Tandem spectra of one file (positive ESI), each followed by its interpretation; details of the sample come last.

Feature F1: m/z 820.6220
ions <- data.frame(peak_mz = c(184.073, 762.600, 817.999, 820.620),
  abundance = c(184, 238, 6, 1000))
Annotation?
Ion formula probably C48H87NO7P+. A better scan would help confirm this. Observed at 7.0 min.

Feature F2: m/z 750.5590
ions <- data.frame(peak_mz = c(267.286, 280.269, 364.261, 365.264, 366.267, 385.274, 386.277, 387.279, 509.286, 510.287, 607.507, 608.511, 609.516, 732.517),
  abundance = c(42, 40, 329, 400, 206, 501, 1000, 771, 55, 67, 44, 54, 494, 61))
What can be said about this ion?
Ion formula probably C40H81NO9P+. A better scan would help confirm this. Observed at 6.5 min.
Fragment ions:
364.261 = C18H39NO4P+
366.267 = C21H36NO4+
509.286 = C24H46O9P+
510.287 = C23H45NO9P+
607.507 = C34H72O6P+

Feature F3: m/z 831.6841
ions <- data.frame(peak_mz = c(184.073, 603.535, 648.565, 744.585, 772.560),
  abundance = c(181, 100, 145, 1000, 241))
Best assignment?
Ion formula probably C47H94N2O7P+. The selected precursor is its M+2 isotope peak. Observed at 6.9 min.

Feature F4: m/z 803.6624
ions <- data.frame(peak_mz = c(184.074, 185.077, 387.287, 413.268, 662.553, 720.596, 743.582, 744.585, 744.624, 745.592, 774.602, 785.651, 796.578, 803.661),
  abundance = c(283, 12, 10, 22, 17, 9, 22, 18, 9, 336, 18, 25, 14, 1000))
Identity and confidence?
Ion formula probably C45H92N2O7P+. A better scan would help confirm this. Observed at 6.9 min.

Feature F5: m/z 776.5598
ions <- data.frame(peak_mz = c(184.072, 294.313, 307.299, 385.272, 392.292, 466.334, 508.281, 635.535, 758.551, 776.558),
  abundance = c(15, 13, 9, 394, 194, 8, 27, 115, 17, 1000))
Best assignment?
A weak lead: PE O-40:7, C45H78NO7P, [M+H]+. Observed at 7.1 min.
Fragment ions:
392.292 = C20H43NO4P+
508.281 = C27H43NO6P+
758.551 = C45H77NO6P+
776.558 = C45H79NO7P+ (precursor)

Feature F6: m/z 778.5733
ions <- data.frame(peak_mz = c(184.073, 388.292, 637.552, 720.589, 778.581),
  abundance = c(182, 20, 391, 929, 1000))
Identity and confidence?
The ion is C45H81NO7P+. Observed at 6.9 min.

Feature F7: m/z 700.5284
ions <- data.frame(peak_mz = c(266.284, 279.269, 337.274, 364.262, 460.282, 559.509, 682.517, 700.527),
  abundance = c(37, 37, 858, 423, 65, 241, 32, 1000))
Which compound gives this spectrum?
A weak lead: PE O-34:3, C39H74NO7P, [M+H]+. Observed at 6.7 min.
Fragment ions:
266.284 = C18H36N+
279.269 = C19H35O+
337.274 = C21H37O3+
460.282 = C23H43NO6P+
559.509 = C37H67O3+
700.527 = C39H75NO7P+ (precursor)

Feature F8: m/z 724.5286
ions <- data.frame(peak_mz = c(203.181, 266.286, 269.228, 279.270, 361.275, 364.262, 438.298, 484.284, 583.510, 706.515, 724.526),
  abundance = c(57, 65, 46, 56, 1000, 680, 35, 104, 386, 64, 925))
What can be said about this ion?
A weak lead: PE O-36:5, C41H74NO7P, [M+H]+. Observed at 6.6 min.
Fragment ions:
203.181 = C15H23+
266.286 = C18H36N+
269.228 = C20H29+
279.270 = C19H35O+
361.275 = C23H37O3+
484.284 = C25H43NO6P+
583.510 = C39H67O3+
706.515 = C41H73NO6P+
724.526 = C41H75NO7P+ (precursor)

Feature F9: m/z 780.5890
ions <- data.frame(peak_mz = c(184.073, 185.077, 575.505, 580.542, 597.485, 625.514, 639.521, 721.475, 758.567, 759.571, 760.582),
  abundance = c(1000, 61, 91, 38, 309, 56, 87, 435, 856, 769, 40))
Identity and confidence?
Ion formula probably C43H84NNaO7P+. The call may need more than this one scan. Observed at 6.4 min.

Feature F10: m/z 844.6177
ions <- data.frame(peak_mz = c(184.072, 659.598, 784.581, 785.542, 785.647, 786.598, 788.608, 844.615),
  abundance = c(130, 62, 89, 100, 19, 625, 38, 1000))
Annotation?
C48H88NNaO7P+; most likely C48H88NO7P as [M+Na]+. No structure assigned. Observed at 7.1 min.
Fragment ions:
784.581 = C46H82NaO6P+•
785.542 = C45H79NaO7P+
786.598 = C48H83O6P+•
844.615 = C48H88NNaO7P+ (precursor)

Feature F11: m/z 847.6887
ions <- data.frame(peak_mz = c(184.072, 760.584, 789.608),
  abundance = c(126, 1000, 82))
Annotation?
Likely the lipid PC 39:1 (C47H92NO8P, [M+NH4]+). A better scan would help confirm this. Observed at 6.7 min.
Fragment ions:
184.072 = C5H15NO4P+
760.584 = C42H83NO8P+
789.608 = C43H86N2O8P+

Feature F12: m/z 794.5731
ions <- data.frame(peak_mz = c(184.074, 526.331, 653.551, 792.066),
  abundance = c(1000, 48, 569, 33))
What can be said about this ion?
Ion formula probably C45H81NO8P+. Observed at 7.0 min.
Fragment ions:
184.074 = C5H15NO4P+
526.331 = C28H49NO6P+
653.551 = C43H73O4+

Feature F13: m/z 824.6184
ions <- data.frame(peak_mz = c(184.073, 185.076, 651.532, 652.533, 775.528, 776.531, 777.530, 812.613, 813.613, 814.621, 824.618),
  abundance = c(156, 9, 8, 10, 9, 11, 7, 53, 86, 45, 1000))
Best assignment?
Ion formula probably C47H87NO8P+. Observed at 7.0 min.
Fragment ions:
184.073 = C5H15NO4P+
651.532 = C36H76O7P+
652.533 = C35H75NO7P+
824.618 = C47H87NO8P+ (precursor)

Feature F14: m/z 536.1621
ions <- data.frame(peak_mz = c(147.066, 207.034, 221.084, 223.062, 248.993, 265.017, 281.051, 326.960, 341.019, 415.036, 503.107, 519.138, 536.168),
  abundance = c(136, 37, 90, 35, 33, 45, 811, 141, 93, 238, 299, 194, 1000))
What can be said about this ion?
Reads as siloxane background ion. Observed at 6.9 min.

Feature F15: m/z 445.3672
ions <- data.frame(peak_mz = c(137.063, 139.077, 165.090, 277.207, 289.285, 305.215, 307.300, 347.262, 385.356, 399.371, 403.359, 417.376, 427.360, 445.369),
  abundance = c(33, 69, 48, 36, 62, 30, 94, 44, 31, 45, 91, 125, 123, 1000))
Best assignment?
Ion formula probably C29H49O3+. Observed at 6.6 min.

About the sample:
Organism: Homo sapiens
Sample metadata: method: reversed-phase LC-MS, positive mode, QTOF; treatment: peak exercise; clinical group: scleroderma, high risk, borderline pulmonary pressures; material: plasma
Study: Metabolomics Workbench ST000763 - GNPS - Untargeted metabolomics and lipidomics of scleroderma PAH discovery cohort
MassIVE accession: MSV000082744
